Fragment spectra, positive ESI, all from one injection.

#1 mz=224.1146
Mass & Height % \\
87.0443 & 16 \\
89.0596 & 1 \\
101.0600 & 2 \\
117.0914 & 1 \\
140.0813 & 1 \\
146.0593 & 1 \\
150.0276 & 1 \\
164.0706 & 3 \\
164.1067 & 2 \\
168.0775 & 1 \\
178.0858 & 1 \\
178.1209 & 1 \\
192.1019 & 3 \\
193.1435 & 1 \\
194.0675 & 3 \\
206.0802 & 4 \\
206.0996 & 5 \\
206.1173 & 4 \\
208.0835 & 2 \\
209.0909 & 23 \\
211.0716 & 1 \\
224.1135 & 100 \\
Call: Likely formula C9H13N5O2 ([M+H]+, ion C9H14N5O2+). (p = 0.74). Observed at 206 s.
Peak assignments: 87.0443 C4H7O2+; 101.0600 C5H9O2+; 168.0775 C7H10N3O2+ (loss of C2H4N2); 194.0675 C7H8N5O2+ (loss of C2H6); 206.0802 C9H10N4O2+•; 208.0835 C8H10N5O2+ (loss of CH4); 209.0909 C8H11N5O2+•; 224.1135 precursor

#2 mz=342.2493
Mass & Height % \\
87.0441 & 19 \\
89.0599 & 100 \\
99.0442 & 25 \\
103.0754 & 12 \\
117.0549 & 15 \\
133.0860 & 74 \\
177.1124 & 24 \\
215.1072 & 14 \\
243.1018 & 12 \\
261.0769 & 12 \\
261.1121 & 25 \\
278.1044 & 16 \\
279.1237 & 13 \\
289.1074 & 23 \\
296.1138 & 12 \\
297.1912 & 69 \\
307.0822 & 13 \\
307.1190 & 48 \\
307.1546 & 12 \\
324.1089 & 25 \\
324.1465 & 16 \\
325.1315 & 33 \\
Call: Likely formula C15H32O7 ([M+NH4]+, ion C15H36NO7+). (p = 0.80). Observed at 210 s.
Peak assignments: 87.0441 C4H7O2+; 89.0599 C4H9O2+; 99.0442 C5H7O2+; 103.0754 C5H11O2+; 117.0549 C5H9O3+; 133.0860 C6H13O3+; 177.1124 C8H17O4+; 297.1912 C13H29O7+ (loss of C2H7N)

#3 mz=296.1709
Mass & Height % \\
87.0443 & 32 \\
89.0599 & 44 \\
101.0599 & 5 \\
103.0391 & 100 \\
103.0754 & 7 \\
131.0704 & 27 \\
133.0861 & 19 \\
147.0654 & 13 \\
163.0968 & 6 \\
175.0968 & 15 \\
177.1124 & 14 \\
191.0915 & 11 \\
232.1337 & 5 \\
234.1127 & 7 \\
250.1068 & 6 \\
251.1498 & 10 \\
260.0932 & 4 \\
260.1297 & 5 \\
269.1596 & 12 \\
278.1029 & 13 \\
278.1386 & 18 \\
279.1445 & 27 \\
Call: [M+NH4]+ of C12H22O7; best candidate, uncertain: 1,4,7,10,13,16-hexaoxacyclooctadecan-2-one, O=C1COCCOCCOCCOCCOCCO1. (p = 0.64). Observed at 220 s.
Peak assignments: 87.0443 C4H7O2+; 89.0599 C4H9O2+; 101.0599 C5H9O2+; 103.0391 C4H7O3+; 103.0754 C5H11O2+; 131.0704 C6H11O3+; 133.0861 C6H13O3+; 147.0654 C6H11O4+; 163.0968 C7H15O4+; 175.0968 C8H15O4+; 177.1124 C8H17O4+; 191.0915 C8H15O5+; 251.1498 C11H23O6+ (loss of CH3NO); 269.1596 C11H25O7+ (loss of HCN); 279.1445 C12H23O7+ (loss of NH3)
Candidates for C12H22O7 [M+NH4]+, with the chance of each: 1,4,7,10,13,16-hexaoxacyclooctadecan-2-one, O=C1COCCOCCOCCOCCOCCO1, p=0.64; not listed, p=0.36

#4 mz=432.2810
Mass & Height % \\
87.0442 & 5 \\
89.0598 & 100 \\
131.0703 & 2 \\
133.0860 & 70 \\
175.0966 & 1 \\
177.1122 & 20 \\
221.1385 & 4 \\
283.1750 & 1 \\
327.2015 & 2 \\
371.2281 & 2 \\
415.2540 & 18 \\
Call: [M+NH4]+ of C18H38O10, probably Nonaethylene glycol, OCCOCCOCCOCCOCCOCCOCCOCCOCCO. Likely class: Organooxygen compounds. (p = 0.88). Observed at 232 s.
Peak assignments: 87.0442 C4H7O2+; 89.0598 C4H9O2+; 133.0860 C6H13O3+; 177.1122 C8H17O4+; 415.2540 C18H39O10+ (loss of NH3)
Candidates for C18H38O10 [M+NH4]+, with the chance of each: Nonaethylene glycol, OCCOCCOCCOCCOCCOCCOCCOCCOCCO, p=0.88; not listed, p=0.12

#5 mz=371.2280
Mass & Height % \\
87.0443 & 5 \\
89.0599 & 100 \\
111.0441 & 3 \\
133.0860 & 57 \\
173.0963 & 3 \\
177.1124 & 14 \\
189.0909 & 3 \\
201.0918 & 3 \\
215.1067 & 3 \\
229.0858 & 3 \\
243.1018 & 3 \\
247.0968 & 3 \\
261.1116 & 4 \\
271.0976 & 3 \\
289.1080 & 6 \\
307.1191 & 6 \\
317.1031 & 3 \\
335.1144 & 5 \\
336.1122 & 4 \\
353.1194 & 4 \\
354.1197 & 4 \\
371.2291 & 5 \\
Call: [M+H]+ of C16H34O9; best candidate, uncertain: Octaethylene glycol, OCCOCCOCCOCCOCCOCCOCCOCCO. (p = 0.64). Observed at 218 s.
Peak assignments: 87.0443 C4H7O2+; 89.0599 C4H9O2+; 133.0860 C6H13O3+; 177.1124 C8H17O4+; 371.2291 precursor
Candidates for C16H34O9 [M+H]+, with the chance of each: Octaethylene glycol, OCCOCCOCCOCCOCCOCCOCCOCCO, p=0.64; not listed, p=0.36

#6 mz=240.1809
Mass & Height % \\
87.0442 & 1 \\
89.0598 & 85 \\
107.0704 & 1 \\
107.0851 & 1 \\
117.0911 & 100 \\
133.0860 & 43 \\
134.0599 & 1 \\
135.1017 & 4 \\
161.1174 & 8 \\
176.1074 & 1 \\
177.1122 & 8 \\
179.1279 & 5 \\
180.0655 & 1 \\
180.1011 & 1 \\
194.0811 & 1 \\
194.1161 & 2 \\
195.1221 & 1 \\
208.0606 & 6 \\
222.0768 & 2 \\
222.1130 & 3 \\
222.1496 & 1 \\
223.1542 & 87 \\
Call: [M+NH4]+ of C10H22O5; best candidate, uncertain: 3,6,9,12-Tetraoxatetradecan-1-ol, CCOCCOCCOCCOCCO. Likely class: Organooxygen compounds. (p = 0.69). Observed at 214 s.
Peak assignments: 89.0598 C4H9O2+; 117.0911 C6H13O2+; 161.1174 C8H17O3+ (loss of C2H9NO2); 177.1122 C8H17O4+ (loss of C2H9NO); 179.1279 C8H19O4+ (loss of C2H7NO); 223.1542 C10H23O5+ (loss of NH3)
Candidates for C10H22O5 [M+NH4]+, with the chance of each: 3,6,9,12-Tetraoxatetradecan-1-ol, CCOCCOCCOCCOCCO, p=0.69; not listed, p=0.31

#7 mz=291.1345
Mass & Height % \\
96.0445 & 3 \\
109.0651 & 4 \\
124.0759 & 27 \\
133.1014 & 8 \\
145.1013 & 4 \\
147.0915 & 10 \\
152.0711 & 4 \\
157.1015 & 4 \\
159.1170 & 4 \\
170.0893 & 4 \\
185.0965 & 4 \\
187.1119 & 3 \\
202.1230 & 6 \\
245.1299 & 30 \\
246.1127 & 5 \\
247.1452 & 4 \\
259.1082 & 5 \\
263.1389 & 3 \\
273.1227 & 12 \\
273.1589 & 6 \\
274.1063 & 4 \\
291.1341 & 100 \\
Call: Ion formula C15H19N2O4+; adduct and structure open. (p = 0.99). Observed at 236 s.
Peak assignments: 96.0445 C5H6NO+; 109.0651 C7H9O+; 124.0759 C7H10NO+; 133.1014 C10H13+; 145.1013 C11H13+; 147.0915 C9H11N2+; 152.0711 C8H10NO2+; 157.1015 C12H13+; 159.1170 C12H15+; 185.0965 C13H13O+; 187.1119 C13H15O+; 202.1230 C13H16NO+ (loss of C2H3NO3); 246.1127 C14H16NO3+ (loss of CH3NO); 247.1452 C14H19N2O2+ (loss of CO2); 259.1082 C14H15N2O3+ (loss of CH4O); 263.1389 C14H19N2O3+ (loss of CO); 273.1227 C15H17N2O3+ (loss of H2O); 291.1341 precursor

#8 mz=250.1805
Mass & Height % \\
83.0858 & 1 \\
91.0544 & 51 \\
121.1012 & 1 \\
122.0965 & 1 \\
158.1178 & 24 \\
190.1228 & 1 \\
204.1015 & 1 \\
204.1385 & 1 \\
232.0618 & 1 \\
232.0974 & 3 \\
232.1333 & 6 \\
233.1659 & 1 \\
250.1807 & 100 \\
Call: Likely formula C15H24NO2 ([M]+, ion C15H24NO2+). (p = 0.90). Observed at 221 s.
Peak assignments: 91.0544 C7H7+; 158.1178 C8H16NO2+ (loss of C7H8); 250.1807 precursor
Candidates, with the chance of each: C[N+](C)(CCCCCC(=O)O)Cc1ccccc1 as [M]+ (in silico), p=0.21; 8-(benzylamino)octanoic acid, O=C(O)CCCCCCCNCc1ccccc1 as [M+H]+, p=0.03; not listed, p=0.76

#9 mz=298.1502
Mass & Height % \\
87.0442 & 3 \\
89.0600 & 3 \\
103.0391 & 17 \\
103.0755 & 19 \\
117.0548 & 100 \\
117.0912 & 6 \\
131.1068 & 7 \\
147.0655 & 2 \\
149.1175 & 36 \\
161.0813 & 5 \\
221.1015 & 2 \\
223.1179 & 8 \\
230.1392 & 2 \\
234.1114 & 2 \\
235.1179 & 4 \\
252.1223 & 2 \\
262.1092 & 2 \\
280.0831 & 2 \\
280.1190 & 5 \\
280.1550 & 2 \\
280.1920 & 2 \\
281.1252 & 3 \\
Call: [M+NH4]+ of C11H20O8; best candidate, uncertain: COC(=O)COCCOCCOCCOCC(=O)O. Likely class: Carboxylic acids and derivatives. (p = 0.54). Observed at 211 s.
Peak assignments: 103.0391 C4H7O3+; 103.0755 C5H11O2+; 117.0548 C5H9O3+; 117.0912 C6H13O2+; 131.1068 C7H15O2+; 149.1175 C7H17O3+; 161.0813 C7H13O4+; 223.1179 C9H19O6+ (loss of C2H5NO2)
Candidates for C11H20O8 [M+NH4]+, with the chance of each: COC(=O)COCCOCCOCCOCC(=O)O, p=0.54; not listed, p=0.46

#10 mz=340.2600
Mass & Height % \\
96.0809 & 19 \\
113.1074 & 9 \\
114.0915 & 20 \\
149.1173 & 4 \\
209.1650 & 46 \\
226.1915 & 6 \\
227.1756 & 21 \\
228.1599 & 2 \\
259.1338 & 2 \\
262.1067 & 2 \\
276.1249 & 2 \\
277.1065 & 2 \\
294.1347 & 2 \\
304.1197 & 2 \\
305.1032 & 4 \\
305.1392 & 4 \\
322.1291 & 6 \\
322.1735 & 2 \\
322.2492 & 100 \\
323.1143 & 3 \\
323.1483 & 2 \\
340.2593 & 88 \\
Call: [M+H]+ of C18H33N3O3; best candidate, uncertain: O=C1CCCCCNC(=O)CCCCCNC(=O)CCCCCN1. Likely class: Lactams. (p = 0.69). Observed at 227 s.
Peak assignments: 96.0809 C6H10N+; 113.1074 C6H13N2+; 114.0915 C6H12NO+; 149.1173 C7H17O3+; 209.1650 C12H21N2O+; 226.1915 C12H24N3O+; 227.1756 C12H23N2O2+; 322.2492 C18H32N3O2+ (loss of H2O); 340.2593 precursor
Candidates, with the chance of each: O=C1CCCCCNC(=O)CCCCCNC(=O)CCCCCN1 as [M+H]+, p=0.69; 6-[6-(6-aminohexanoylamino)hexanoylamino]hexanoic acid, NCCCCCC(=O)NCCCCCC(=O)NCCCCCC(=O)O as [M+H-H2O]+, p=0.03; not listed, p=0.28

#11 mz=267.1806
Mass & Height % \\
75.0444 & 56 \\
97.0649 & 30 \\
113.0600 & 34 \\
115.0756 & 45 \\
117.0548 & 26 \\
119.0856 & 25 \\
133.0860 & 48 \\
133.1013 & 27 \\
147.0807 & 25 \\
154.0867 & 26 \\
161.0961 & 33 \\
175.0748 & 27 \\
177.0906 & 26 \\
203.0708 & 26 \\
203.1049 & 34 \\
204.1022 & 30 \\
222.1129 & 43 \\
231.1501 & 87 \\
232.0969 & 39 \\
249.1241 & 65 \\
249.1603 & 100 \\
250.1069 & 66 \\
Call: Fragments with one fitting formula: 154.0867 C8H12NO2+, 133.0860 C6H13O3+, 75.0444 C3H7O2+. Observed at 207 s.

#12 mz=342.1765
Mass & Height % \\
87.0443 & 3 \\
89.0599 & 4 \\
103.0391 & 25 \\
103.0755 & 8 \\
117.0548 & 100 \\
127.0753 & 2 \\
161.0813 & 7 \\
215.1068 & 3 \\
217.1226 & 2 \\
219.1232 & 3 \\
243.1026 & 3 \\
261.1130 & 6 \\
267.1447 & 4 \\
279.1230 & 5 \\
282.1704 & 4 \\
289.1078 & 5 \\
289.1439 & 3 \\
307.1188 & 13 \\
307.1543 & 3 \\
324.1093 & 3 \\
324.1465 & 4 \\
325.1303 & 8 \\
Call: Tentatively COC(=O)COCCOCCOCCOCCOCC(=O)O or a related isomer (C13H24O9, [M+NH4]+). Likely class: Carboxylic acids and derivatives. (p = 0.51). Observed at 235 s.
Peak assignments: 89.0599 C4H9O2+; 103.0391 C4H7O3+; 103.0755 C5H11O2+; 117.0548 C5H9O3+; 161.0813 C7H13O4+
Candidates for C13H24O9 [M+NH4]+, with the chance of each: COC(=O)COCCOCCOCCOCCOCC(=O)O, p=0.24; not listed, p=0.76

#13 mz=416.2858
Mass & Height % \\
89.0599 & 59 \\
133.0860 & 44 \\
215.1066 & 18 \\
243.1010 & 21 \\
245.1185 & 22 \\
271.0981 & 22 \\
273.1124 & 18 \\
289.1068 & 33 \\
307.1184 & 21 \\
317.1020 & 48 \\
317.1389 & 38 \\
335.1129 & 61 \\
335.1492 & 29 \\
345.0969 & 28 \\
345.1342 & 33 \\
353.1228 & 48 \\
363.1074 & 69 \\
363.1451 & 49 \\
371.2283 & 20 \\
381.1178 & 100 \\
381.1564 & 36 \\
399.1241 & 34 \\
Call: Best ion formula, uncertain: C18H42NO9+. Much of the strong signal is not assigned to this ion. Observed at 219 s.

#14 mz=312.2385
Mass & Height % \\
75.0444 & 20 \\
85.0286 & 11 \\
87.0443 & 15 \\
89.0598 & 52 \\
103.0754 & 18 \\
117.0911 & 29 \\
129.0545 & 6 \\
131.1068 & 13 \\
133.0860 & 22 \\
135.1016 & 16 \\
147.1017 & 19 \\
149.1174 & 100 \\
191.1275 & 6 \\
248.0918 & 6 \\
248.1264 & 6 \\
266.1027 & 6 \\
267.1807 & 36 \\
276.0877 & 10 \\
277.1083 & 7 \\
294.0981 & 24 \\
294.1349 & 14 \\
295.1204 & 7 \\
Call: Likely formula C14H30O6 ([M+NH4]+, ion C14H34NO6+). (p = 0.88). Observed at 220 s.
Peak assignments: 75.0444 C3H7O2+; 85.0286 C4H5O2+; 87.0443 C4H7O2+; 89.0598 C4H9O2+; 103.0754 C5H11O2+; 117.0911 C6H13O2+; 129.0545 C6H9O3+; 131.1068 C7H15O2+; 133.0860 C6H13O3+; 135.1016 C6H15O3+; 147.1017 C7H15O3+; 149.1174 C7H17O3+; 267.1807 C12H27O6+ (loss of C2H7N)

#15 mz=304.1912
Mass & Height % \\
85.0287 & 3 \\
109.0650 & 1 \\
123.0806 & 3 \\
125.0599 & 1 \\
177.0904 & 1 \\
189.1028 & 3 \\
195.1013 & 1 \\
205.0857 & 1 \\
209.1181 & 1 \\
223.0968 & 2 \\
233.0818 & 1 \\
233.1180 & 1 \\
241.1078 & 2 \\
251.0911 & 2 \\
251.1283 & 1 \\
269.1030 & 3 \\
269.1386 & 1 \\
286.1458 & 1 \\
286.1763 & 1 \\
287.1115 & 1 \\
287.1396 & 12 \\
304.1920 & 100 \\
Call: Best ion formula, uncertain: C18H26NO3+. Observed at 213 s.

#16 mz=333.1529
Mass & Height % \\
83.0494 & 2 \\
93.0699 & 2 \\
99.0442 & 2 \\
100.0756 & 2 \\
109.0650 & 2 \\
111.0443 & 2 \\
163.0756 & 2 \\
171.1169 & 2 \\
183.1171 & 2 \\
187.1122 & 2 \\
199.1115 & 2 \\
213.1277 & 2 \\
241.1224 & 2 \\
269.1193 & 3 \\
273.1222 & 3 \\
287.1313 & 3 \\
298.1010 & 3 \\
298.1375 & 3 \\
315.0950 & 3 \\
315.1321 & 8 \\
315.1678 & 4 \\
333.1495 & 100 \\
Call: Fragments with one fitting formula: 171.1169 C13H15+, 111.0443 C6H7O2+, 109.0650 C7H9O+, 100.0756 C5H10NO+, 99.0442 C5H7O2+, 93.0699 C7H9+, 83.0494 C5H7O+. Observed at 229 s.

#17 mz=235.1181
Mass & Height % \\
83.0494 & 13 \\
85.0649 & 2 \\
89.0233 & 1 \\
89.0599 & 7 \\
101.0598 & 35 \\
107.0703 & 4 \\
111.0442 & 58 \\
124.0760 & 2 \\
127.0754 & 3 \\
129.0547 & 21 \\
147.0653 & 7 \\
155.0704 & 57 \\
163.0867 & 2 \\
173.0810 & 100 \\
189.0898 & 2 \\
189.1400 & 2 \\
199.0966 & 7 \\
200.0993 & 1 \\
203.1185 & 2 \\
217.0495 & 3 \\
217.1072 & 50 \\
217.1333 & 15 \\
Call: [M+H]+ of C10H18O6; best candidate, uncertain: 6-[2-(2-hydroxyethoxy)ethoxy]-6-oxohexanoic acid, O=C(O)CCCCC(=O)OCCOCCO. Likely class: Hydroxy acids and derivatives. (p = 0.53). Observed at 212 s.
Peak assignments: 83.0494 C5H7O+; 89.0599 C4H9O2+; 101.0598 C5H9O2+; 107.0703 C4H11O3+; 111.0442 C6H7O2+; 129.0547 C6H9O3+; 147.0653 C6H11O4+ (loss of C4H8O2); 155.0704 C8H11O3+ (loss of C2H8O3); 173.0810 C8H13O4+ (loss of C2H6O2); 199.0966 C10H15O4+ (loss of 2 H2O); 217.1072 C10H17O5+ (loss of H2O)
Candidates for C10H18O6 [M+H]+, with the chance of each: 6-[2-(2-hydroxyethoxy)ethoxy]-6-oxohexanoic acid, O=C(O)CCCCC(=O)OCCOCCO, p=0.53; bis(2-hydroxyethyl) hexanedioate, O=C(CCCCC(=O)OCCO)OCCO, p=0.18; not listed, p=0.29

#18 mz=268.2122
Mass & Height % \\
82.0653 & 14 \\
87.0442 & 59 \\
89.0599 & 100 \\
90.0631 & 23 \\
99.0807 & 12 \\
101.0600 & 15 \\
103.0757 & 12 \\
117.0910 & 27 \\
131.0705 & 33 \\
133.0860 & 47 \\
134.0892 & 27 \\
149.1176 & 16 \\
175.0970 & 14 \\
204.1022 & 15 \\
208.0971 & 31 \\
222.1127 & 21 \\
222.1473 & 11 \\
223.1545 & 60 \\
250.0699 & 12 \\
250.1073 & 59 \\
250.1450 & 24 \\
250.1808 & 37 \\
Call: Likely formula C12H26O5 ([M+NH4]+, ion C12H30NO5+). (p = 0.82). Observed at 214 s.
Peak assignments: 87.0442 C4H7O2+; 89.0599 C4H9O2+; 99.0807 C6H11O+; 101.0600 C5H9O2+; 103.0757 C5H11O2+; 117.0910 C6H13O2+; 131.0705 C6H11O3+; 133.0860 C6H13O3+; 149.1176 C7H17O3+; 223.1545 C10H23O5+ (loss of C2H7N)

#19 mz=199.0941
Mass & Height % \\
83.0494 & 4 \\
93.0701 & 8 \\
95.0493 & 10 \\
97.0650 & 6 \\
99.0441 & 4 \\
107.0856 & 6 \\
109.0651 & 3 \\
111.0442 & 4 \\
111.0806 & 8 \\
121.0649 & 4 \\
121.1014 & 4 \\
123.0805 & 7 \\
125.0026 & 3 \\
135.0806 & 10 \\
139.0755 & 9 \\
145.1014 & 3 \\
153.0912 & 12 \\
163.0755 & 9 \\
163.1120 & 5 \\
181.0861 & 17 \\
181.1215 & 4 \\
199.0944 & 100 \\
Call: Best ion formula, uncertain: C8H16NaO4+. This ion alone may not settle the call. (p = 0.54). Observed at 224 s.
Peak assignments: 83.0494 C5H7O+; 93.0701 C7H9+; 95.0493 C6H7O+; 97.0650 C6H9O+; 99.0441 C5H7O2+; 107.0856 C8H11+ (loss of H5NaO4); 109.0651 C7H9O+ (loss of CH7NaO3); 111.0442 C6H7O2+ (loss of C2H9NaO2); 111.0806 C7H11O+ (loss of CH5NaO3); 121.0649 C8H9O+ (loss of H7NaO3); 123.0805 C8H11O+ (loss of H5NaO3); 139.0755 C8H11O2+ (loss of H5NaO2); 199.0944 precursor

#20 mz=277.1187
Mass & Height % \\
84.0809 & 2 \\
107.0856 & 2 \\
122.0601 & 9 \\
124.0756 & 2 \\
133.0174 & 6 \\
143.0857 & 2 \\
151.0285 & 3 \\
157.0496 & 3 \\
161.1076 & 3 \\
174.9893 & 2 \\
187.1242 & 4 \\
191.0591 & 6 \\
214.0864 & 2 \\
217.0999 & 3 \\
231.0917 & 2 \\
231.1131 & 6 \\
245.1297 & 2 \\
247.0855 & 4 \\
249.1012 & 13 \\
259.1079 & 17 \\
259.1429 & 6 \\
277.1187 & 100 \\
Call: Ion formula C14H17N2O4+; adduct and structure open. This scan alone may not settle the call. (p = 0.97). Observed at 209 s.
Peak assignments: 84.0809 C5H10N+; 107.0856 C8H11+; 122.0601 C7H8NO+; 124.0756 C7H10NO+; 143.0857 C11H11+; 157.0496 C7H9O4+; 161.1076 C10H13N2+; 214.0864 C13H12NO2+ (loss of CH5NO2); 231.1131 C13H15N2O2+ (loss of CH2O2); 259.1079 C14H15N2O3+ (loss of H2O); 277.1187 precursor

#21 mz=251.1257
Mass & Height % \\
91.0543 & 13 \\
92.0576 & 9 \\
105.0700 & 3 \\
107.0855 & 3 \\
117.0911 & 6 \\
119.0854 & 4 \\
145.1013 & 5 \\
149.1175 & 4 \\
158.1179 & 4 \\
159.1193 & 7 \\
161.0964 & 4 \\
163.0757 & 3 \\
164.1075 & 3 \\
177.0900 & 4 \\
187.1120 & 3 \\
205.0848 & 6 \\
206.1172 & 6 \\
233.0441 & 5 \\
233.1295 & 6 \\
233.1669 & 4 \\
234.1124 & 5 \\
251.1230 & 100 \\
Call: Precursor loses C2H6O to 205.0848. Fragments with one fitting formula: 158.1179 C8H16NO2+, 149.1175 C7H17O3+, 119.0854 C9H11+, 117.0911 C6H13O2+, 107.0855 C8H11+. Observed at 219 s.

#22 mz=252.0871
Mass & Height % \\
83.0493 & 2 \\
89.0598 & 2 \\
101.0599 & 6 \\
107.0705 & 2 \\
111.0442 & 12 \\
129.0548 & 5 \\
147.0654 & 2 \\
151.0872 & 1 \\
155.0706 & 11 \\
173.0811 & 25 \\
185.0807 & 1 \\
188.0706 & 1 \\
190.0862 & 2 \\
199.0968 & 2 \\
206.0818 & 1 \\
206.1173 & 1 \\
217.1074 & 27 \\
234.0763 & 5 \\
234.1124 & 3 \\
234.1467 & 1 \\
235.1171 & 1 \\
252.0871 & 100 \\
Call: Precursor loses H2O to 234.0763. Fragments with one fitting formula: 173.0811 C8H13O4+, 155.0706 C8H11O3+, 129.0548 C6H9O3+, 111.0442 C6H7O2+, 101.0599 C5H9O2+, 89.0598 C4H9O2+, 83.0493 C5H7O+. Observed at 210 s.

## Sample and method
Source given for the study: environmental samples
MS platform: Q Exactive
Study design: Non-targeted metabolomics of dissolved organic matter extracted from coral reef seawater in Curacao. The runs are environmental samples with blanks and a pooled QC, and no experimental groups are defined.
Preparation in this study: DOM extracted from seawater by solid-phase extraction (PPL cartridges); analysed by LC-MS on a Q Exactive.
Setting: coral reef
Material: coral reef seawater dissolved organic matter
Method: Q Exactive LC-MS
Extract: solid-phase extraction (PPL)
Title: DOM - Curacao Coral Reef
Accession: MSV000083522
